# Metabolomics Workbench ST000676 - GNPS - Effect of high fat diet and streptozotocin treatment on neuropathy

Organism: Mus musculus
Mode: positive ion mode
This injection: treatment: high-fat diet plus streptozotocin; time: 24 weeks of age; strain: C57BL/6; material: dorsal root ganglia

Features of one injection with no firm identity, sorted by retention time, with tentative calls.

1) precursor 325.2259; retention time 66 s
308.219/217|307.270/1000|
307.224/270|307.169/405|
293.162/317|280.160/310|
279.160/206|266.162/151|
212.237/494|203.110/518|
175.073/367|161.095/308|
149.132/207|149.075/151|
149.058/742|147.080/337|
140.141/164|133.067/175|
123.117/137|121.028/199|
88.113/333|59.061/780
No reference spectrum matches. No confident formula. Low-mass fragments fit 123.117 C9H15+, 88.113 C5H14N+, 59.061 C2H7N2+.

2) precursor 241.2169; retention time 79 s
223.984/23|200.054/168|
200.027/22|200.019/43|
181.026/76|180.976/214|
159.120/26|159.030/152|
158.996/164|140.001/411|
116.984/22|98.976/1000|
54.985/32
Tentative composition C15H29O2+. Another ion of the same compound would help confirm this. Much of the strong signal is not assigned to this ion.

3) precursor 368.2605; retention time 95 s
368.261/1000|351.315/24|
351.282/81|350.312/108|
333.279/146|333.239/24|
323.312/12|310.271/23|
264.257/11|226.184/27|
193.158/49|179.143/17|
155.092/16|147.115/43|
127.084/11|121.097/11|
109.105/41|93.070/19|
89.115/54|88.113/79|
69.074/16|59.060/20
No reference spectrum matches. No confident formula. Low-mass fragments fit 93.070 C7H9+, 88.113 C5H14N+, 59.060 C2H7N2+.

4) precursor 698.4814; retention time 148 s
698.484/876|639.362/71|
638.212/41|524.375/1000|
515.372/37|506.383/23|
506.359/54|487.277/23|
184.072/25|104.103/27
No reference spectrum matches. Ranked ion formulas (unconfirmed): C45H64NO5+ (score 0.22, explains 67%).

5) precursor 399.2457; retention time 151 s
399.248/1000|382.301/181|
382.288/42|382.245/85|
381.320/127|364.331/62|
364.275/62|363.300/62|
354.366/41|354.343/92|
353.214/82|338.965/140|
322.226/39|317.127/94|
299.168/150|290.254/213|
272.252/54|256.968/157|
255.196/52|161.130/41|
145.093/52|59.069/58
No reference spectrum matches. No confident formula.

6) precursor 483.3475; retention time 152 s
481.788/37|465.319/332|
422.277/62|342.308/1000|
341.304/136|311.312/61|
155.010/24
Tentative composition C29H48NaO4+. Another ion of the same compound would help confirm this.

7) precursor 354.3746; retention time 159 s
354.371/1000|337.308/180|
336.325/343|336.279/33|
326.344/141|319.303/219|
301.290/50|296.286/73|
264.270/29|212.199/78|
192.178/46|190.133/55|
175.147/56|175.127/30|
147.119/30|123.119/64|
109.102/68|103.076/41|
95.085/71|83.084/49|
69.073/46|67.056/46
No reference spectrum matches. No confident formula. Losses from the precursor: C2H4 to 326.344. Low-mass fragments fit 109.102 C8H13+, 103.076 C5H11O2+, 95.085 C7H11+, 83.084 C6H11+.

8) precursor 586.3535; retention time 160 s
586.354/607 (C30H53NO8P+ precursor)|526.223/24|
445.332/1000 (C28H45O4+)|145.106/26
Tentative composition C30H53NO8P+. Class: Glycerophospholipids. Estimated probability 0.84.

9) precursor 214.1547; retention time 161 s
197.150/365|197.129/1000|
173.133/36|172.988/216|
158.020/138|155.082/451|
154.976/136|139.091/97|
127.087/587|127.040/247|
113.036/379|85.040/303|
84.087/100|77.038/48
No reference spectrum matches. Ranked ion formulas (unconfirmed): C10H20N3O2+ (score 0.89, explains 46%). The first would be C10H19N3O2 as [M+H]+. If C10H20N3O2+: main product ions: 197.129 C10H17N2O2+, 155.082 C7H11N2O2+, 127.087 C6H11N2O+, 85.040 C3H5N2O+, 77.038 C6H5+.

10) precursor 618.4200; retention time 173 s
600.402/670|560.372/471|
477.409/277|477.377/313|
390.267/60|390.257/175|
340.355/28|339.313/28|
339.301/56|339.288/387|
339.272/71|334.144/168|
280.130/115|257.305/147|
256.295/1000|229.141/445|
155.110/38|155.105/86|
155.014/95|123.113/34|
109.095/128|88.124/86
Tentative composition C32H61NO8P+. This scan alone may not settle the call.

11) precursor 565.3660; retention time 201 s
565.366/1000 (C29H54N2NaO5S+ precursor)|521.215/21|
505.279/21|505.176/16|
296.305/24|296.291/8|
282.325/19|282.301/12|
271.325/27|270.314/117 (C18H40N+)
Likely formula C29H54N2O5S ([M+Na]+, ion C29H54N2NaO5S+). Another ion of the same compound would help confirm this. Estimated probability 0.89.

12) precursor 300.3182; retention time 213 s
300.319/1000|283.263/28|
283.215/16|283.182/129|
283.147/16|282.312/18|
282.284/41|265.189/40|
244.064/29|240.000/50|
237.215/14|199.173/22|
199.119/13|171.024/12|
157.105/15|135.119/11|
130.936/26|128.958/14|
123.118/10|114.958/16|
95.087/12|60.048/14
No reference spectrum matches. No confident formula.

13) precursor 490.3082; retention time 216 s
490.304/122 (C28H45NO4P+ precursor)|473.279/1000 (C28H42O4P+ loss of NH3)|
417.218/410 (C24H34O4P+ loss of C4H11N)|361.159/187|
332.289/30|305.093/68 (C16H18O4P+)|
263.052/38|263.043/24|
100.112/133
Tentative composition C28H45NO4P+. Estimated probability 0.61.
Possible structures for C28H41O4P [M+NH4]+ (probability): CC(C)(C)c1cc2c(c(C(C)(C)C)c1)OP(=O)(O)Oc1c-2cc(C(C)(C)C)cc1C(C)(C)C (41%); not listed (59%)

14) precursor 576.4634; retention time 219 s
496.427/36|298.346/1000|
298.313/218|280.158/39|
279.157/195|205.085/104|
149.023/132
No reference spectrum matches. Ranked ion formulas (unconfirmed): C35H62NO5+ (score 0.65, explains 90%). If C35H62NO5+: fragment formulas: 298.346 C20H44N+, 298.313 C19H40NO+, 279.157 C16H23O4+, 205.085 C12H13O3+, 149.023 C8H5O3+.

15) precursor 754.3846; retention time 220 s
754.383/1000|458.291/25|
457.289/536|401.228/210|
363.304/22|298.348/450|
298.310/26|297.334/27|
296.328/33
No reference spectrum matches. Ranked ion formulas (unconfirmed): C41H56NO12+ (score 0.11, explains 88%).

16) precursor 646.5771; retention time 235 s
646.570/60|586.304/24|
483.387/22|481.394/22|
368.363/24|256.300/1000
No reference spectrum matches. Ranked ion formulas (unconfirmed): C41H76NO4+ (score 0.27, explains 59%).

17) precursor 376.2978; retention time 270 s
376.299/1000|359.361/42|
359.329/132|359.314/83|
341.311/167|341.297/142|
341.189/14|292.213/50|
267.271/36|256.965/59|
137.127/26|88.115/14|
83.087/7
Tentative composition C22H43KNO+. Another ion of the same compound would help confirm this.

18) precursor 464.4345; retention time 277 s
464.431/561 (C26H58NO5+ precursor)|462.906/22|
447.403/1000 (C26H55O5+ loss of NH3)|447.327/22|
447.120/29|429.256/22|
423.319/29|419.322/21|
404.351/49|195.120/88|
133.086/32|89.059/59|
74.100/112
Likely formula C26H54O5 ([M+NH4]+, ion C26H58NO5+). This scan alone may not settle the call. Estimated probability 0.88.
Possible structures for C26H54O5 [M+NH4]+ (probability): 2-[2-[2-(2-octadecoxyethoxy)ethoxy]ethoxy]ethanol, CCCCCCCCCCCCCCCCCCOCCOCCOCCOCCO (44%); 2-[2-(2-methoxy-3-octadecoxypropoxy)ethoxy]ethanol, CCCCCCCCCCCCCCCCCCOCC(COCCOCCO)OC (4%); not listed (52%)

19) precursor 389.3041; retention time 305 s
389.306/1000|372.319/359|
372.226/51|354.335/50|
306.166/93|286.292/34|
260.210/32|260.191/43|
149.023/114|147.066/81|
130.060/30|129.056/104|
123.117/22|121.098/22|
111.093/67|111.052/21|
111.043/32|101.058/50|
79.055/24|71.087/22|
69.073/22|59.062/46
Tentative composition C25H41O3+. May be an in-source fragment.

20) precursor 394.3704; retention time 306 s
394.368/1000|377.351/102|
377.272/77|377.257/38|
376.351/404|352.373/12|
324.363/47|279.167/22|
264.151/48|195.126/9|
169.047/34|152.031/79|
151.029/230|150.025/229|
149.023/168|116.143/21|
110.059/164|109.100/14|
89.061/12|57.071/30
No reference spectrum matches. No confident formula. Low-mass fragments fit 116.143 C7H18N+, 57.071 C4H9+.

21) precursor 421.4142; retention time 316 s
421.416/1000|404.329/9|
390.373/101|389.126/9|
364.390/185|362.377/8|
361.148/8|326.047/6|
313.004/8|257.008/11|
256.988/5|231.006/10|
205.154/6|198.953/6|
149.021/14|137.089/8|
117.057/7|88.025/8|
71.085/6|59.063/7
Tentative composition C27H53N2O+. This scan alone may not settle the call.

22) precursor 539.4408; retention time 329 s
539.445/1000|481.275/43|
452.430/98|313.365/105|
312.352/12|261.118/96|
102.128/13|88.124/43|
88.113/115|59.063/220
Tentative composition C31H59N2O5+. Another ion of the same compound would help confirm this.
